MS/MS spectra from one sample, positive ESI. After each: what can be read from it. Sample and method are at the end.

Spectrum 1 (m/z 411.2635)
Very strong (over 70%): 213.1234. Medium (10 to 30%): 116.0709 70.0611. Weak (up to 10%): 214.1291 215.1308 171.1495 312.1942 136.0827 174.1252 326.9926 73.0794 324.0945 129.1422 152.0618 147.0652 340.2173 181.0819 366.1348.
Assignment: Tentatively CC(C)C(N)C(=O)NC(C(=O)N1CCCC1C(=O)N1CCCC1C(=O)O)C(C)C or a related isomer (C20H34N4O5, [M+H]+). (p = 0.50). Observed at 2.0 min.
Peak formulas, by exact mass: 213.1234 C10H17N2O3+ | 171.1495 C9H19N2O+ | 116.0709 C5H10NO2+
Chance of each structure for C20H34N4O5 [M+H]+: CC(C)C(N)C(=O)NC(C(=O)N1CCCC1C(=O)N1CCCC1C(=O)O)C(C)C: 0.50 | other: 0.50

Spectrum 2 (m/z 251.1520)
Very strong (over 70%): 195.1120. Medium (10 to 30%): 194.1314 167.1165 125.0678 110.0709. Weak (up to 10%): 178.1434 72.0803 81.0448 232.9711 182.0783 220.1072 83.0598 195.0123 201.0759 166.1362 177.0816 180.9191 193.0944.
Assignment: Likely formula C12H18N4O2 ([M+H]+, ion C12H19N4O2+). Likely class: Carboxylic acids and derivatives. A better scan would help confirm this. (p = 0.71). Observed at 0.7 min.
Peak formulas, by exact mass: 220.1072 C11H14N3O2+ | 195.1120 C10H15N2O2+ | 167.1165 C9H15N2O+ | 110.0709 C5H8N3+ | 81.0448 C4H5N2+ | 72.0803 C4H10N+
Chance of each structure for C12H18N4O2 [M+H]+: Cyclo(histidyl-leucyl), CC(C)CC1NC(=O)C(Cc2cnc[nH]2)NC1=O: 0.27 | other: 0.73

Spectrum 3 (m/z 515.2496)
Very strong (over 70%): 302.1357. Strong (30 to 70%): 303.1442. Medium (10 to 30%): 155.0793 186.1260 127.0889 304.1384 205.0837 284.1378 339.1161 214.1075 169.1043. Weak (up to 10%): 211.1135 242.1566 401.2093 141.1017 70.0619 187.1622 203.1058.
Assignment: Likely formula C21H34N6O9 ([M+H]+, ion C21H35N6O9+). Likely class: Carboxylic acids and derivatives. A better scan would help confirm this. (p = 0.87). Observed at 1.8 min.
Peak formulas, by exact mass: 284.1378 C11H18N5O4+ | 242.1566 C16H20NO+ | 186.1260 C13H16N+ | 141.1017 C7H13N2O+
Chance of each structure for C21H34N6O9 [M+H]+: CC(C)C(NC(=O)C(N)CC(N)=O)C(=O)N1CCCC1C(=O)NCC(=O)NC(CCC(=O)O)C(=O)O (in silico): 0.17 | other: 0.83

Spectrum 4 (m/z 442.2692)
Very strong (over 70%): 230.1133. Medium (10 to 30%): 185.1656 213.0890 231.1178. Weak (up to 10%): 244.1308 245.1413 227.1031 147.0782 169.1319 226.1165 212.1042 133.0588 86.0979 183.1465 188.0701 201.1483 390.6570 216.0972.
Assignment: Likely formula C20H35N5O6 ([M+H]+, ion C20H36N5O6+). (p = 0.81). Observed at 1.8 min.
Peak formulas, by exact mass: 244.1308 C10H18N3O4+ | 230.1133 C9H16N3O4+ | 227.1031 C10H15N2O4+ | 212.1042 C9H14N3O3+ | 185.1656 C10H21N2O+ | 86.0979 C5H12N+
Chance of each structure for C20H35N5O6 [M+H]+: CCC(C)C(N)C(=O)NC(C(=O)N1CCCC1C(=O)NC(CC(N)=O)C(=O)O)C(C)C (in silico): 0.06 | CC(C)CC(N)C(=O)NC(C(=O)N1CCCC1C(=O)NC(CC(N)=O)C(=O)O)C(C)C (in silico): 0.04 | other: 0.90

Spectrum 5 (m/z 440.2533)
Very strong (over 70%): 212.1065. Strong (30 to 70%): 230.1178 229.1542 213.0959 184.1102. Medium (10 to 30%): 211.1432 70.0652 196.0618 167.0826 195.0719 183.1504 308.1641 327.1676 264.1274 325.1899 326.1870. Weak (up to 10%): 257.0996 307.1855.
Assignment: Likely formula C20H33N5O6 ([M+H]+, ion C20H34N5O6+). A better scan would help confirm this. (p = 0.90). Observed at 2.0 min.
Peak formulas, by exact mass: 326.1870 C19H24N3O2+ | 307.1855 C13H27N2O6+ | 264.1274 C8H18N5O5+ | 257.0996 C12H17O6+ | 230.1178 C14H16NO2+ | 229.1542 C11H21N2O3+ | 212.1065 C14H14NO+ | 211.1432 C11H19N2O2+ | 195.0719 C4H11N4O5+ | 183.1504 C10H19N2O+ | 167.0826 C8H11N2O2+ | 70.0652 C4H8N+
Chance of each structure for C20H33N5O6 [M+H]+: CCC(C)C(N)C(=O)N1CCCC1C(=O)NC(CC(N)=O)C(=O)N1CCCC1C(=O)O (in silico): 0.05 | CC(C)CC(N)C(=O)N1CCCC1C(=O)NC(CC(N)=O)C(=O)N1CCCC1C(=O)O (in silico): 0.05 | other: 0.90

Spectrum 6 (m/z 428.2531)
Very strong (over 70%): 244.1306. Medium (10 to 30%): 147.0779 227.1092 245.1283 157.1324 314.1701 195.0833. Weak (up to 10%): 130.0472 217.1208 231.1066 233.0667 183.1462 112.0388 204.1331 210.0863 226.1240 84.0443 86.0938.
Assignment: Likely formula C19H33N5O6 ([M+H]+, ion C19H34N5O6+). A better scan would help confirm this. (p = 0.90). Observed at 1.9 min.
Peak formulas, by exact mass: 314.1701 C14H24N3O5+ | 244.1306 C10H18N3O4+ | 233.0667 C10H9N4O3+ | 231.1066 C8H15N4O4+ | 227.1092 C15H15O2+ | 226.1240 C15H16NO+ | 210.0863 C9H12N3O3+ | 204.1331 C8H18N3O3+ | 157.1324 C8H17N2O+ | 147.0779 C5H11N2O3+ | 112.0388 C5H6NO2+ | 84.0443 C4H6NO+
Chance of each structure for C19H33N5O6 [M+H]+: CCC(C)C(NC(=O)C(C)N)C(=O)N1CCCC1C(=O)NC(CCC(N)=O)C(=O)O (in silico): 0.11 | CC(C)CC(NC(=O)C(C)N)C(=O)N1CCCC1C(=O)NC(CCC(N)=O)C(=O)O (in silico): 0.07 | other: 0.82

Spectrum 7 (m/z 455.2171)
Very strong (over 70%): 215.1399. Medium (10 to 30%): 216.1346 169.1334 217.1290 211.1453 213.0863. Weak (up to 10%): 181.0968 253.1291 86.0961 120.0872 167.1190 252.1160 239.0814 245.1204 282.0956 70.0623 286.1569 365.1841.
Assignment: Likely formula C20H30N4O8 ([M+H]+, ion C20H31N4O8+). A better scan would help confirm this. (p = 0.84). Observed at 2.1 min.
Peak formulas, by exact mass: 365.1841 C17H25N4O5+ | 286.1569 C16H20N3O2+ | 252.1160 C8H18N3O6+ | 239.0814 C14H11N2O2+ | 217.1290 C8H17N4O3+ | 216.1346 C9H18N3O3+ | 215.1399 C10H19N2O3+ | 213.0863 C9H13N2O4+ | 211.1453 C11H19N2O2+ | 181.0968 C9H13N2O2+ | 169.1334 C9H17N2O+ | 167.1190 C9H15N2O+ | 86.0961 C5H12N+
Chance of each structure for C20H30N4O8 [M+H]+: CC(C)C(NC(=O)C1CCCN1C(=O)C(CCC(=O)O)NC(=O)C1CCC(=O)N1)C(=O)O (in silico): 0.13 | other: 0.87

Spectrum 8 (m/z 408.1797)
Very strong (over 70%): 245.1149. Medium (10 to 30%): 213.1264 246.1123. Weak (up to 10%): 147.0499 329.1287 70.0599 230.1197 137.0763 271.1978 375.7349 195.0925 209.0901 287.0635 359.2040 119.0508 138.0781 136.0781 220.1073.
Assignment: Tentatively Tyr-Pro-Glu, NC(Cc1ccc(O)cc1)C(=O)N1CCCC1C(=O)NC(CCC(=O)O)C(=O)O or a related isomer (C19H25N3O7, [M+H]+). A better scan would help confirm this. (p = 0.58). Observed at 1.9 min.
Peak formulas, by exact mass: 246.1123 C14H16NO3+ | 230.1197 C14H16NO2+ | 220.1073 C11H14N3O2+ | 213.1264 C15H17O+ | 209.0901 C10H13N2O3+ | 195.0925 C13H11N2+ | 119.0508 C8H7O+
Chance of each structure for C19H25N3O7 [M+H]+: Tyr-Pro-Glu, NC(Cc1ccc(O)cc1)C(=O)N1CCCC1C(=O)NC(CCC(=O)O)C(=O)O: 0.58 | other: 0.42

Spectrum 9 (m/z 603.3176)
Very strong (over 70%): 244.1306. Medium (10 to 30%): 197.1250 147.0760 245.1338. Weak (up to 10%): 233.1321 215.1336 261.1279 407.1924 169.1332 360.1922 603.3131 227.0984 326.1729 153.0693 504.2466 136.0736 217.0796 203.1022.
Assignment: [M+H]+ of C29H42N6O8; probably CC(C)C(N)C(=O)N1CCCC1C(=O)NC(Cc1ccc(O)cc1)C(=O)N1CCCC1C(=O)NC(CCC(N)=O)C(=O)O or a near isomer. Likely class: Polypeptides. (p = 0.75). Observed at 2.1 min.
Peak formulas, by exact mass: 603.3131 C29H43N6O8+ (precursor) | 504.2466 C24H34N5O7+ | 233.1321 C18H17+ | 227.0984 C5H15N4O6+ | 197.1250 C5H17N4O4+ | 169.1332 C9H17N2O+ | 153.0693 C12H9+ | 147.0760 C5H11N2O3+
Chance of each structure for C29H42N6O8 [M+H]+: CC(C)C(N)C(=O)N1CCCC1C(=O)NC(Cc1ccc(O)cc1)C(=O)N1CCCC1C(=O)NC(CCC(N)=O)C(=O)O: 0.75 | other: 0.25

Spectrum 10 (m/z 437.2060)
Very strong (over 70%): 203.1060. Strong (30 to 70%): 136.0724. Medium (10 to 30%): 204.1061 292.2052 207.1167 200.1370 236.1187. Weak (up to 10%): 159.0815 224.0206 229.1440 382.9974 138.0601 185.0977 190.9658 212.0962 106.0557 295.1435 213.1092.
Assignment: Likely formula C20H28N4O7 ([M+H]+, ion C20H29N4O7+). Likely class: Polypeptides. A better scan would help confirm this. (p = 0.90). Observed at 1.8 min.
Peak formulas, by exact mass: 292.2052 C16H26N3O2+ | 236.1187 C15H14N3+ | 224.0206 C9H6NO6+ | 213.1092 C6H17N2O6+ | 207.1167 C16H15+ | 203.1060 C13H15O2+ | 200.1370 C9H18N3O2+ | 185.0977 C13H13O+ | 159.0815 C11H11O+ | 136.0724 C3H10N3O3+
Chance of each structure for C20H28N4O7 [M+H]+: CC(NC(=O)C(N)Cc1ccc(O)cc1)C(=O)N1CCCC1C(=O)NC(CO)C(=O)O (in silico): 0.08 | CC(N)C(=O)NC(Cc1ccc(O)cc1)C(=O)N1CCCC1C(=O)NC(CO)C(=O)O (in silico): 0.05 | other: 0.87

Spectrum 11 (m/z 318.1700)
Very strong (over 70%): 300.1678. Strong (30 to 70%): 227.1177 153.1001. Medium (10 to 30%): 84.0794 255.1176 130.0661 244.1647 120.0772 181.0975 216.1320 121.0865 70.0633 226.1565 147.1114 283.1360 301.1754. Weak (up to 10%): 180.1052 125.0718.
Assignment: Ion formula probably C18H24NO4+. A better scan would help confirm this. Much of the strong signal is not assigned to this ion. Observed at 2.1 min.

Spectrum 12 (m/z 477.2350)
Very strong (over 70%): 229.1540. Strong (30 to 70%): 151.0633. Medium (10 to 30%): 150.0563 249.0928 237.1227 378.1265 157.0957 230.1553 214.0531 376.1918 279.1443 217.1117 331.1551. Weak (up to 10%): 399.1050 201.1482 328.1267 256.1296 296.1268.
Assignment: Likely formula C20H36N4O7S ([M+H]+, ion C20H37N4O7S+). A better scan would help confirm this. (p = 0.74). Observed at 2.1 min.
Peak formulas, by exact mass: 376.1918 C16H30N3O5S+ | 237.1227 C12H17N2O3+ | 229.1540 C11H21N2O3+ | 217.1117 C8H17N4OS+ | 214.0531 C9H12NO3S+ | 201.1482 C11H21O3+ | 157.0957 C7H13N2O2+ | 150.0563 C8H8NO2+

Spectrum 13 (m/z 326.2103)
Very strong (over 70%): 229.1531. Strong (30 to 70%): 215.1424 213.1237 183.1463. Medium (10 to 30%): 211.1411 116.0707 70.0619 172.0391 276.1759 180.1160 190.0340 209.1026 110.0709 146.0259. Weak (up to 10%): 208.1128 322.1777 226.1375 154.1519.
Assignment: Ion formula probably C16H28N3O4+. A better scan would help confirm this. (p = 0.78). Observed at 2.2 min.
Peak formulas, by exact mass: 229.1531 C11H21N2O3+ | 215.1424 C15H19O+ | 213.1237 C10H17N2O3+ | 208.1128 C15H14N+ | 172.0391 C10H6NO2+ | 116.0707 C5H10NO2+ | 110.0709 C5H8N3+
Chance of each structure for C16H27N3O4 [M+H]+: Pro-Ile-Pro, CCC(C)C(NC(=O)C1CCCN1)C(=O)N1CCCC1C(=O)O: 0.11 | Ile-Pro-Pro, CCC(C)C(N)C(=O)N1CCCC1C(=O)N1CCCC1C(=O)O: 0.09 | Pro-Leu-Pro, CC(C)CC(NC(=O)C1CCCN1)C(=O)N1CCCC1C(=O)O: 0.08 | Leu-Pro-Pro, CC(C)CC(N)C(=O)N1CCCC1C(=O)N1CCCC1C(=O)O: 0.06 | Pro-Pro-Ile, CCC(C)C(NC(=O)C1CCCN1C(=O)C1CCCN1)C(=O)O: 0.03 | other: 0.63

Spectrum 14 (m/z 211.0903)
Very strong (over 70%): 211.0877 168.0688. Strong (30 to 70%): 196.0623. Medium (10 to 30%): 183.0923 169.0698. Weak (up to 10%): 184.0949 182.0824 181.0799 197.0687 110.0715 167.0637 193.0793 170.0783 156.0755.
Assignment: [M+H]+ of C13H10N2O, probably Pyocyanin, C[n+]1c2ccccc2nc2c([O-])cccc21. (p = 0.90). Observed at 1.9 min.
Peak formulas, by exact mass: 211.0877 C13H11N2O+ (precursor) | 197.0687 C12H9N2O+ | 183.0923 C12H11N2+
Chance of each structure for C13H10N2O [M+H]+: Pyocyanin, C[n+]1c2ccccc2nc2c([O-])cccc21: 0.90 | other: 0.10

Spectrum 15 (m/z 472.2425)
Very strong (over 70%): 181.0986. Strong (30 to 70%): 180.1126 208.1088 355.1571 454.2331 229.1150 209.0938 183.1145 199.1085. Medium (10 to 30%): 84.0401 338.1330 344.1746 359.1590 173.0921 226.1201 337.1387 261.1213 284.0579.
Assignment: Ion formula probably C20H34N5O8+. A better scan would help confirm this. (p = 0.85). Observed at 1.9 min.
Peak formulas, by exact mass: 454.2331 C20H32N5O7+ | 355.1571 C15H23N4O6+ | 229.1150 C5H17N4O6+ | 208.1088 C10H14N3O2+ | 199.1085 C9H15N2O3+ | 183.1145 C9H15N2O2+ | 181.0986 C9H13N2O2+ | 180.1126 C9H14N3O+ | 173.0921 C7H13N2O3+

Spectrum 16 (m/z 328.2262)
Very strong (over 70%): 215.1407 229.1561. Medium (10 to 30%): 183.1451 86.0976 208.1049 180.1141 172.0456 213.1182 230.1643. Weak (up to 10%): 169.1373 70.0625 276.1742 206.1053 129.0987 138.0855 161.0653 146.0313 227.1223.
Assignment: Likely formula C16H29N3O4 ([M+H]+, ion C16H30N3O4+). A better scan would help confirm this. (p = 0.72). Observed at 2.2 min.
Peak formulas, by exact mass: 230.1643 C14H20N3+ | 229.1561 C11H21N2O3+ | 180.1141 C9H14N3O+ | 138.0855 C3H12N3O3+ | 86.0976 C5H12N+
Chance of each structure for C16H29N3O4 [M+H]+: Ile-Pro-Val, CCC(C)C(N)C(=O)N1CCCC1C(=O)NC(C(=O)O)C(C)C: 0.24 | CCC(C)C(NC(=O)C1CCCN1C(=O)C(N)C(C)C)C(=O)O: 0.09 | Leu-Pro-Val, CC(C)CC(N)C(=O)N1CCCC1C(=O)NC(C(=O)O)C(C)C: 0.06 | Diprotin B, CC(C)CC(NC(=O)C1CCCN1C(=O)C(N)C(C)C)C(=O)O: 0.04 | other: 0.57

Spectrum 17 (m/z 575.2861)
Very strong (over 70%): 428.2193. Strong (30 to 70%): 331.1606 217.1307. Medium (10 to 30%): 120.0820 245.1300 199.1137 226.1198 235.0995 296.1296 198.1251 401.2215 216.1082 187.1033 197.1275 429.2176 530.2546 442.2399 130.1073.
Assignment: Tentatively NC(=O)CCC(NC(=O)C1CCCN1C(=O)C1CCCN1C(=O)C(N)Cc1ccccc1)C(=O)NC(CO)C(=O)O or a related isomer (C27H38N6O8, [M+H]+). Likely class: Polypeptides. A better scan would help confirm this. (p = 0.64). Observed at 1.9 min.
Peak formulas, by exact mass: 428.2193 C23H30N3O5+ | 296.1296 C18H18NO3+ | 235.0995 C14H11N4+ | 226.1198 C10H16N3O3+ | 217.1307 C8H17N4O3+ | 216.1082 C7H14N5O3+ | 197.1275 C10H17N2O2+ | 120.0820 C8H10N+
Chance of each structure for C27H38N6O8 [M+H]+: NC(=O)CCC(NC(=O)C1CCCN1C(=O)C1CCCN1C(=O)C(N)Cc1ccccc1)C(=O)NC(CO)C(=O)O: 0.64 | other: 0.36

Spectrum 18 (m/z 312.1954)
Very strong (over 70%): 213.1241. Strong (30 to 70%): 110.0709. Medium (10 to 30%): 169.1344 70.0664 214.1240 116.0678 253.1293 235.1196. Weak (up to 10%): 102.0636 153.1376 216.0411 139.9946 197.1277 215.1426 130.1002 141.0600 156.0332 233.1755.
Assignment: Tentatively Val-pro-pro, CC(C)C(N)C(=O)N1CCCC1C(=O)N1CCCC1C(=O)O or a related isomer (C15H25N3O4, [M+H]+). A better scan would help confirm this. (p = 0.55). Observed at 1.9 min.
Peak formulas, by exact mass: 214.1240 C14H16NO+ | 213.1241 C10H17N2O3+ | 197.1277 C10H17N2O2+ | 169.1344 C9H17N2O+ | 153.1376 C9H17N2+ | 110.0709 C5H8N3+ | 70.0664 C4H8N+
Chance of each structure for C15H25N3O4 [M+H]+: Val-pro-pro, CC(C)C(N)C(=O)N1CCCC1C(=O)N1CCCC1C(=O)O: 0.27 | CCCC(N)C(=O)N1CCCC1C(=O)N1CCCC1C(=O)O (in silico): 0.03 | other: 0.70

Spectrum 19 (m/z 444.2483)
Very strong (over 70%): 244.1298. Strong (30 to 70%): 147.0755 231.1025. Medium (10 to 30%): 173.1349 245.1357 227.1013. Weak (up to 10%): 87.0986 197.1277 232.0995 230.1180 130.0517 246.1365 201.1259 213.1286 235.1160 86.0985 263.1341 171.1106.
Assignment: Likely formula C19H33N5O7 ([M+H]+, ion C19H34N5O7+). A better scan would help confirm this. (p = 0.90). Observed at 2.0 min.
Peak formulas, by exact mass: 263.1341 C9H19N4O5+ | 244.1298 C10H18N3O4+ | 235.1160 C10H19O6+ | 231.1025 C14H15O3+ | 230.1180 C14H16NO2+ | 227.1013 C10H15N2O4+ | 213.1286 C15H17O+ | 197.1277 C10H17N2O2+ | 147.0755 C5H11N2O3+
Chance of each structure for C19H33N5O7 [M+H]+: CC(C)C(NC(=O)C(N)C(C)O)C(=O)N1CCCC1C(=O)NC(CCC(N)=O)C(=O)O (in silico): 0.07 | CCC(C)C(NC(=O)C(N)CO)C(=O)N1CCCC1C(=O)NC(CCC(N)=O)C(=O)O (in silico): 0.05 | other: 0.88

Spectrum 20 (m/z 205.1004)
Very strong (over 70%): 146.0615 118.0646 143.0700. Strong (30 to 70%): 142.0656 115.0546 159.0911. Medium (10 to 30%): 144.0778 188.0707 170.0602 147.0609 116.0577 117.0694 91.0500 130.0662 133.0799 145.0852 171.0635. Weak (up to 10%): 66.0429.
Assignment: [M+H]+ of C11H12N2O2; best candidate, uncertain: Tryptophan, NC(Cc1c[nH]c2ccccc12)C(=O)O. Likely class: Indoles and derivatives. (p = 0.69). Observed at 1.7 min.
Peak formulas, by exact mass: 188.0707 C11H10NO2+ | 170.0602 C11H8NO+ | 159.0911 C10H11N2+ | 146.0615 C9H8NO+ | 142.0656 C10H8N+ | 130.0662 C9H8N+ | 118.0646 C8H8N+ | 117.0694 C9H9+ | 115.0546 C9H7+ | 91.0500 C2H7N2O2+
Chance of each structure for C11H12N2O2 [M+H]+: Tryptophan, NC(Cc1c[nH]c2ccccc12)C(=O)O: 0.69 | other: 0.31

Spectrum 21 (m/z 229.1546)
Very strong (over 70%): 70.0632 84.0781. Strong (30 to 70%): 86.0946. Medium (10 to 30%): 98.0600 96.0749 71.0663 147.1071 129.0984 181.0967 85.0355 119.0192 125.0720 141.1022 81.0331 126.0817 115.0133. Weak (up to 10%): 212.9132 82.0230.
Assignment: Ion formula probably C11H21N2O3+. Observed at 1.0 min.

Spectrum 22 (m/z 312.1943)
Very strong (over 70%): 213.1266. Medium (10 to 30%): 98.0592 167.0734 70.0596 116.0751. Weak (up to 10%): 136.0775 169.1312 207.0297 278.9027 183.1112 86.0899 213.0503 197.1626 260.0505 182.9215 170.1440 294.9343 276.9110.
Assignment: Tentatively Val-pro-pro, CC(C)C(N)C(=O)N1CCCC1C(=O)N1CCCC1C(=O)O or a related isomer (C15H25N3O4, [M+H]+). A better scan would help confirm this. (p = 0.69). Observed at 0.9 min.
Peak formulas, by exact mass: 197.1626 C11H21N2O+ | 183.1112 C9H15N2O2+ | 136.0775 C8H10NO+ | 98.0592 C5H8NO+
Chance of each structure for C15H25N3O4 [M+H]+: Val-pro-pro, CC(C)C(N)C(=O)N1CCCC1C(=O)N1CCCC1C(=O)O: 0.69 | other: 0.31

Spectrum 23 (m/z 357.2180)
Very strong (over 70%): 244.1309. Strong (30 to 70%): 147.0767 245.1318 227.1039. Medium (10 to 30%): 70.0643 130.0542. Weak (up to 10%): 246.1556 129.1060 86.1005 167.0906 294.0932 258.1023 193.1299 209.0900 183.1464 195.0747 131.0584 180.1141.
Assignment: Ion formula probably C16H29N4O5+. A better scan would help confirm this. (p = 0.69). Observed at 1.8 min.
Peak formulas, by exact mass: 193.1299 C6H17N4O3+ | 180.1141 C9H14N3O+ | 167.0906 C6H15O5+ | 147.0767 C5H11N2O3+ | 70.0643 C4H8N+
Chance of each structure for C16H28N4O5 [M+H]+: Ile-Pro-Gln, CCC(C)C(N)C(=O)N1CCCC1C(=O)NC(CCC(N)=O)C(=O)O: 0.08 | Leu-Pro-Gln, CC(C)CC(N)C(=O)N1CCCC1C(=O)NC(CCC(N)=O)C(=O)O: 0.05 | other: 0.87

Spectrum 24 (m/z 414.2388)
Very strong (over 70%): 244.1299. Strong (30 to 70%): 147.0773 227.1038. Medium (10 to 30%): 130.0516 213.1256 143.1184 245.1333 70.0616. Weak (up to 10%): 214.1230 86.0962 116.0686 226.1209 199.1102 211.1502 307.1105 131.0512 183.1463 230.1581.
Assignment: Ion formula probably C18H32N5O6+. A better scan would help confirm this. (p = 0.51). Observed at 1.9 min.
Peak formulas, by exact mass: 244.1299 C10H18N3O4+ | 227.1038 C10H15N2O4+ | 214.1230 C14H16NO+ | 147.0773 C5H11N2O3+ | 143.1184 C7H15N2O+ | 130.0516 C5H8NO3+ | 86.0962 C5H12N+

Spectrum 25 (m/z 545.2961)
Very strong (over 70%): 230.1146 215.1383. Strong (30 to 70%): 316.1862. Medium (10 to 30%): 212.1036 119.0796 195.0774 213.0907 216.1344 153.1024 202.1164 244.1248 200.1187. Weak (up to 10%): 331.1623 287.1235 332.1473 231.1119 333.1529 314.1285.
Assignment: Likely formula C23H40N6O9 ([M+H]+, ion C23H41N6O9+). A better scan would help confirm this. (p = 0.88). Observed at 1.9 min.
Peak formulas, by exact mass: 332.1473 C13H22N3O7+ | 331.1623 C13H23N4O6+ | 314.1285 C8H20N5O8+ | 244.1248 C5H18N5O6+ | 231.1119 C13H15N2O2+ | 230.1146 C9H16N3O4+ | 216.1344 C9H18N3O3+ | 215.1383 C10H19N2O3+ | 212.1036 C9H14N3O3+ | 200.1187 C12H14N3+ | 195.0774 C9H11N2O3+ | 153.1024 C8H13N2O+
Chance of each structure for C23H40N6O9 [M+H]+: CC(C)C(NC(=O)C1CCCN1C(=O)C(NC(=O)C(CCC(N)=O)NC(=O)C(N)C(C)O)C(C)O)C(=O)O (in silico): 0.15 | other: 0.85

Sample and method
Species: Pseudomonas aeruginosa
MS platform: microTOF LC
Strain: PA14
Genotype: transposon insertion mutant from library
Extract: ethyl acetate/methanol
Title: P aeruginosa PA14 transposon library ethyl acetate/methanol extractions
Tags: proteomics
MassIVE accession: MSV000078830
